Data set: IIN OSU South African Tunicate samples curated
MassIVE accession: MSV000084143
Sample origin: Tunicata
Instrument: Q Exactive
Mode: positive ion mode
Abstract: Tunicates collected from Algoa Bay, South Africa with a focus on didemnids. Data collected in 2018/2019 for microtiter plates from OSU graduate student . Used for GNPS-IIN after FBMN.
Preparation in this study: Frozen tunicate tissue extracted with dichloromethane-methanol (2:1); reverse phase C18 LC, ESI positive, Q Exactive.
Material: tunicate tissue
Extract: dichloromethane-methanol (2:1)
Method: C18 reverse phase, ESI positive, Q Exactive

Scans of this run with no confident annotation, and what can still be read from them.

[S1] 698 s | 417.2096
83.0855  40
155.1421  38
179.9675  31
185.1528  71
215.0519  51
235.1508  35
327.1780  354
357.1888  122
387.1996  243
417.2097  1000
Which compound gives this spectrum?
Losses from the precursor: CH2O to 387.1996, C2H4O2 to 357.1888. Small ions: 83.0855 C6H11+. Formula candidates: C24H33O4S+ (score 0.39, explains 74%). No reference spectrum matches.

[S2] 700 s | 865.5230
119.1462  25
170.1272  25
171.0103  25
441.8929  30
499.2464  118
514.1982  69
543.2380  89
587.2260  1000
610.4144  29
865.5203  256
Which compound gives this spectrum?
Likely formula C53H70N4O5 ([M+Na]+, ion C53H70N4NaO5+). This ion alone may not settle the call. Estimated probability 0.73.
Peak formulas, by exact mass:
- 865.5203 C53H70N4NaO5+ precursor
- 587.2260 C33H32N4NaO5+
- 514.1982 C32H29NNaO4+

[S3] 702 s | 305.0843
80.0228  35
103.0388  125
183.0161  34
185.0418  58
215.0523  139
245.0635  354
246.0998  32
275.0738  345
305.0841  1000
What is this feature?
Tentative composition C10H18NaO9+. Estimated probability 0.62.
Peak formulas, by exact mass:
- 305.0841 C10H18NaO9+ precursor
- 275.0738 C9H16NaO8+ (CH2O lost)
- 245.0635 C8H14NaO7+ (C2H4O2 lost)
- 215.0523 C7H12NaO6+ (C3H6O3 lost)
- 185.0418 C6H10NaO5+
- 103.0388 C4H7O3+

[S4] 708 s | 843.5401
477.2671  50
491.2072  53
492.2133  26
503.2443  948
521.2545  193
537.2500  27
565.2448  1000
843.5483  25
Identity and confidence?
Likely formula C53H70N4O5 ([M+H]+, ion C53H71N4O5+). Estimated probability 0.78.
Possible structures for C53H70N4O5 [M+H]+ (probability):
- Aristophyll-C, C=Cc1c(C)c2cc3nc(c4c5[nH]c(cc6nc(cc1[nH]2)C(C)=C6CC)c(C)c5C(=O)OC4=O)C(CCC(=O)OCC=C(C)CCCC(C)CCCC(C)CCCC(C)C)C3C, p=0.39
- C=CC1=C(C)c2cc3[nH]c(c4c5[nH]c(cc6nc(cc1n2)C(C)=C6CC)c(C)c5C(=O)OC4=O)C(CCC(=O)OCC(C)=CCCC(C)CCCC(C)CCCC(C)CC)C3C, p=0.05
- not listed, p=0.56
Peak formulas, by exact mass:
- 843.5483 C53H71N4O5+ precursor
- 565.2448 C33H33N4O5+
- 521.2545 C32H33N4O3+
- 503.2443 C32H31N4O2+
- 491.2072 C30H27N4O3+

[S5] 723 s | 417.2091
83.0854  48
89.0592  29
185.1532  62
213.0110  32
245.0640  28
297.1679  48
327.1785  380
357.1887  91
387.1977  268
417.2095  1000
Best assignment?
Losses from the precursor: CH2O to 387.1977, C2H4O2 to 357.1887. Formula candidates: C24H33O4S+ (score 0.70, explains 83%). If right, neutral C24H32O4S, [M+H]+. Assuming C24H33O4S+: peaks explained: 387.1977 C23H31O3S+, 357.1887 C22H29O2S+, 327.1785 C21H27OS+, 297.1679 C20H25S+, 245.0640 C14H13O2S+, 185.1532 C11H21O2+, 83.0854 C6H11+. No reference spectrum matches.

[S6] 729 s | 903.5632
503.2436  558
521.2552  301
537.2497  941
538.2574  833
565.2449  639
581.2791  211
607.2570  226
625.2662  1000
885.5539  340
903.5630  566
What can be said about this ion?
Tentatively C=Cc1c(C)c2cc3nc(c4c5nc(cc6[nH]c(cc1[nH]2)c(C)c6CC)C(C)=C5C(=O)OC4(O)C(=O)OC)C(CCC(=O)OCC=C(C)CCCC(C)CCCC(C)CCCC(C)C)C3C or a related isomer (C55H74N4O7, [M+H]+). Estimated probability 0.62.
Possible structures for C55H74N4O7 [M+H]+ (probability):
- C=Cc1c(C)c2cc3nc(c4c5nc(cc6[nH]c(cc1[nH]2)c(C)c6CC)C(C)=C5C(=O)OC4(O)C(=O)OC)C(CCC(=O)OCC=C(C)CCCC(C)CCCC(C)CCCC(C)C)C3C, p=0.62
- not listed, p=0.38
Peak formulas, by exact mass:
- 903.5630 C55H75N4O7+ precursor
- 885.5539 C55H73N4O6+ (H2O lost)
- 625.2662 C35H37N4O7+
- 607.2570 C35H35N4O6+
- 581.2791 C36H39NO6+•
- 565.2449 C33H33N4O5+
- 537.2497 C32H33N4O4+

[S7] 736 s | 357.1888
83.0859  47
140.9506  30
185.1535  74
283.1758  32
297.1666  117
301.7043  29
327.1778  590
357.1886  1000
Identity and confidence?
Tentative composition C16H30NaO7+. Estimated probability 0.62.
Peak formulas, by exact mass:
- 357.1886 C16H30NaO7+ precursor
- 327.1778 C15H28NaO6+ (CH2O lost)
- 297.1666 C14H26NaO5+ (C2H4O2 lost)
- 283.1758 C12H27O7+ (C4H3Na lost)
- 185.1535 C11H21O2+
- 83.0859 C6H11+

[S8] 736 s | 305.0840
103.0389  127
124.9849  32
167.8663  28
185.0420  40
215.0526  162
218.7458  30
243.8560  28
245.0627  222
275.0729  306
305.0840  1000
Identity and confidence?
Tentative composition C10H18NaO9+. Estimated probability 0.62.
Peak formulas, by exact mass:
- 305.0840 C10H18NaO9+ precursor
- 275.0729 C9H16NaO8+ (CH2O lost)
- 245.0627 C8H14NaO7+ (C2H4O2 lost)
- 215.0526 C7H12NaO6+ (C3H6O3 lost)
- 185.0420 C6H10NaO5+
- 124.9849 C3H2NaO4+
- 103.0389 C4H7O3+

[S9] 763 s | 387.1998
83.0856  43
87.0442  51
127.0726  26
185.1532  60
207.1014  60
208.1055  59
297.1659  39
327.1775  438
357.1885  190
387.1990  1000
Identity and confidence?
Tentative composition C17H32NaO8+. Estimated probability 0.70.
Peak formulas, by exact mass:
- 387.1990 C17H32NaO8+ precursor
- 357.1885 C16H30NaO7+ (CH2O lost)
- 327.1775 C15H28NaO6+ (C2H4O2 lost)
- 297.1659 C14H26NaO5+ (C3H6O3 lost)
- 207.1014 C12H15O3+
- 185.1532 C11H21O2+
- 127.0726 C5H12NaO2+
- 87.0442 C4H7O2+
- 83.0856 C6H11+

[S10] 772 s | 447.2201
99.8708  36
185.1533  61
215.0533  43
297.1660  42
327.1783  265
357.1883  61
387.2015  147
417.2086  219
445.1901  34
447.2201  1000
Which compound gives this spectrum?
Losses from the precursor: CH2O to 417.2086. Formula candidates: C19H36NaO10+ (score 0.42, explains 64%). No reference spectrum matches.

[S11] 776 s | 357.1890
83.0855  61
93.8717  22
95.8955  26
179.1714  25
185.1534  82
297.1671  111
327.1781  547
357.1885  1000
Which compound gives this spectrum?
Tentative composition C16H30NaO7+. Estimated probability 0.62.
Peak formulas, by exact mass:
- 357.1885 C16H30NaO7+ precursor
- 327.1781 C15H28NaO6+ (CH2O lost)
- 297.1671 C14H26NaO5+ (C2H4O2 lost)
- 185.1534 C11H21O2+
- 83.0855 C6H11+

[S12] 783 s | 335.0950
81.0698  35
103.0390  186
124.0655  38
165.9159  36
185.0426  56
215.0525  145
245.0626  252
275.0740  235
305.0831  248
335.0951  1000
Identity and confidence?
Likely formula C11H20O10 ([M+Na]+, ion C11H20NaO10+). Estimated probability 0.90.
Possible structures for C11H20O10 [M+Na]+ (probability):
- CC(=O)OCOCOCOCOCOCOCOC(C)=O, p=0.17
- not listed, p=0.83
Peak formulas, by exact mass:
- 335.0951 C11H20NaO10+ precursor
- 305.0831 C10H18NaO9+ (CH2O lost)
- 275.0740 C9H16NaO8+ (C2H4O2 lost)
- 245.0626 C8H14NaO7+ (C3H6O3 lost)
- 215.0525 C7H12NaO6+
- 185.0426 C6H10NaO5+
- 103.0390 C4H7O3+
- 81.0698 C6H9+

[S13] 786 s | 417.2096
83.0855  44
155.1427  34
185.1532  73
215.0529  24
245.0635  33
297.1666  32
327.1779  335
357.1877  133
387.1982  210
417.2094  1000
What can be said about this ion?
Losses from the precursor: CH2O to 387.1982, C2H4O2 to 357.1877. Formula candidates: C24H33O4S+ (score 0.81, explains 91%). Assuming C24H33O4S+: fragment formulas: 387.1982 C23H31O3S+, 357.1877 C22H29O2S+, 327.1779 C21H27OS+, 297.1666 C20H25S+, 245.0635 C14H13O2S+, 215.0529 C13H11OS+, 185.1532 C11H21O2+, 155.1427 C10H19O+, 83.0855 C6H11+. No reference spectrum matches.

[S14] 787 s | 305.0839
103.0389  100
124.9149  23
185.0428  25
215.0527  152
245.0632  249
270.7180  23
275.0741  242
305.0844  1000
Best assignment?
Tentative composition C10H18NaO9+. Estimated probability 0.62.
Peak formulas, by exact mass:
- 305.0844 C10H18NaO9+ precursor
- 275.0741 C9H16NaO8+ (CH2O lost)
- 245.0632 C8H14NaO7+ (C2H4O2 lost)
- 215.0527 C7H12NaO6+ (C3H6O3 lost)
- 185.0428 C6H10NaO5+
- 103.0389 C4H7O3+

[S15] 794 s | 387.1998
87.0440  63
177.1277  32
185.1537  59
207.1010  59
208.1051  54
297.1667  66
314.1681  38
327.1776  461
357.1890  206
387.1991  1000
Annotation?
Tentative composition C17H32NaO8+. Estimated probability 0.70.
Peak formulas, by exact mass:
- 387.1991 C17H32NaO8+ precursor
- 357.1890 C16H30NaO7+ (CH2O lost)
- 327.1776 C15H28NaO6+ (C2H4O2 lost)
- 297.1667 C14H26NaO5+ (C3H6O3 lost)
- 207.1010 C12H15O3+
- 185.1537 C11H21O2+
- 177.1277 C12H17O+
- 87.0440 C4H7O2+

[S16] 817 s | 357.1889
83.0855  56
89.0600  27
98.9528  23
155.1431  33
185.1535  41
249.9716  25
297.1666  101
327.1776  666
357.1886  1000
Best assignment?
Tentative composition C16H30NaO7+. Estimated probability 0.62.
Peak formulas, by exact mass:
- 357.1886 C16H30NaO7+ precursor
- 327.1776 C15H28NaO6+ (CH2O lost)
- 297.1666 C14H26NaO5+ (C2H4O2 lost)
- 185.1535 C11H21O2+
- 155.1431 C10H19O+
- 89.0600 C4H9O2+
- 83.0855 C6H11+

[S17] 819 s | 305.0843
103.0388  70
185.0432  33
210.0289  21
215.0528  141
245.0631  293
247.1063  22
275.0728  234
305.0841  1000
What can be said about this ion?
Tentative composition C10H18NaO9+. Estimated probability 0.62.
Peak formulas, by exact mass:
- 305.0841 C10H18NaO9+ precursor
- 275.0728 C9H16NaO8+ (CH2O lost)
- 245.0631 C8H14NaO7+ (C2H4O2 lost)
- 215.0528 C7H12NaO6+ (C3H6O3 lost)
- 103.0388 C4H7O3+

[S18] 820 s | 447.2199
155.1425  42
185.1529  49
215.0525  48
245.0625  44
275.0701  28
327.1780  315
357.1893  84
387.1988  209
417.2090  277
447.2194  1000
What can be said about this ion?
Losses from the precursor: CH2O to 417.2090, C2H4O2 to 387.1988. Formula candidates: C25H35O5S+ (score 0.63, explains 94%); C19H36NaO10+ (score 0.30, explains 94%). If right, neutral C25H34O5S, [M+H]+. Assuming C25H35O5S+: main product ions: 417.2090 C24H33O4S+, 387.1988 C23H31O3S+, 357.1893 C22H29O2S+, 327.1780 C21H27OS+, 245.0625 C14H13O2S+, 215.0525 C13H11OS+, 185.1529 C11H21O2+, 155.1425 C10H19O+. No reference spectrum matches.

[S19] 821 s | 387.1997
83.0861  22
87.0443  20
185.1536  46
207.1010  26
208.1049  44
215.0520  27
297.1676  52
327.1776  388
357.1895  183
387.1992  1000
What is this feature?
Tentative composition C17H32NaO8+. Estimated probability 0.70.
Peak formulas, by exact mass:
- 387.1992 C17H32NaO8+ precursor
- 357.1895 C16H30NaO7+ (CH2O lost)
- 327.1776 C15H28NaO6+ (C2H4O2 lost)
- 297.1676 C14H26NaO5+ (C3H6O3 lost)
- 215.0520 C7H12NaO6+
- 207.1010 C12H15O3+
- 185.1536 C11H21O2+
- 87.0443 C4H7O2+
- 83.0861 C6H11+

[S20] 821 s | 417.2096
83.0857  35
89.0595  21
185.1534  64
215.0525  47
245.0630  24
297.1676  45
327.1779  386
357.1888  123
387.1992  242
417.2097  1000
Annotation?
Losses from the precursor: CH2O to 387.1992, C2H4O2 to 357.1888. Small ions: 89.0595 C4H9O2+, 83.0857 C6H11+. Formula candidates: C18H34NaO9+ (score 0.46, explains 95%); C24H33O4S+ (score 0.40, explains 87%). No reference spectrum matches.

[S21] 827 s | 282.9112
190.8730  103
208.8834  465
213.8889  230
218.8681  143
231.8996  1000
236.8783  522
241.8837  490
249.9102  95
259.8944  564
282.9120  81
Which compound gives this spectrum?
Likely inorganic or metal-containing ion. Estimated probability 0.80.

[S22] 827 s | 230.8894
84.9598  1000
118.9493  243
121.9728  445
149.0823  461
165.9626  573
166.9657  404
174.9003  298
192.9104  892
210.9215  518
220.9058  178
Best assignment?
Likely inorganic or metal-containing ion. Estimated probability 0.65.

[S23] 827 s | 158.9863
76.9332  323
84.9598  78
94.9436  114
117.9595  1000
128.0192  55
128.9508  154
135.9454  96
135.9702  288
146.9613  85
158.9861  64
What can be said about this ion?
Likely inorganic or metal-containing ion. Estimated probability 0.80.

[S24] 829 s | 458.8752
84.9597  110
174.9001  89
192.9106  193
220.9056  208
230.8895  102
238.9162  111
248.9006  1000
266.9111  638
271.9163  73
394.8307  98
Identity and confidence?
Likely inorganic or metal-containing ion. Estimated probability 0.80.

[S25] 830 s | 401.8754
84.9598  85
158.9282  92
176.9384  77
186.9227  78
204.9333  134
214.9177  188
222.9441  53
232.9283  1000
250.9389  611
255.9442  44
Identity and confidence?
Likely inorganic or metal-containing ion. Estimated probability 0.80.

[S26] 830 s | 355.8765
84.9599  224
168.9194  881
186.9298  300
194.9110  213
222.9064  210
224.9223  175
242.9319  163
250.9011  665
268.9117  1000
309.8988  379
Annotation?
Likely inorganic or metal-containing ion. Estimated probability 0.80.

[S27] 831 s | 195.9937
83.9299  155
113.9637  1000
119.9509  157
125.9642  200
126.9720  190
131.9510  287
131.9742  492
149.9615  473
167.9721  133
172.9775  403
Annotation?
Likely inorganic or metal-containing ion. Estimated probability 0.80.

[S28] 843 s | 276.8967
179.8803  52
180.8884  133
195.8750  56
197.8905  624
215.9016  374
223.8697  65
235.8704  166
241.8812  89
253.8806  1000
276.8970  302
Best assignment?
Likely inorganic or metal-containing ion. Estimated probability 0.80.

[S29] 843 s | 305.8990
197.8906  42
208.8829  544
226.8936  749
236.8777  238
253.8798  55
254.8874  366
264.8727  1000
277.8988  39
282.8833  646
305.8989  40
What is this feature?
Likely inorganic or metal-containing ion. Estimated probability 0.80.

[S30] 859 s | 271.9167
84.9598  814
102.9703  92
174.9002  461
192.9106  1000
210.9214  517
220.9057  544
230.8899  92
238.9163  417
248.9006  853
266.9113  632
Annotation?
Likely inorganic or metal-containing ion. Estimated probability 0.80.
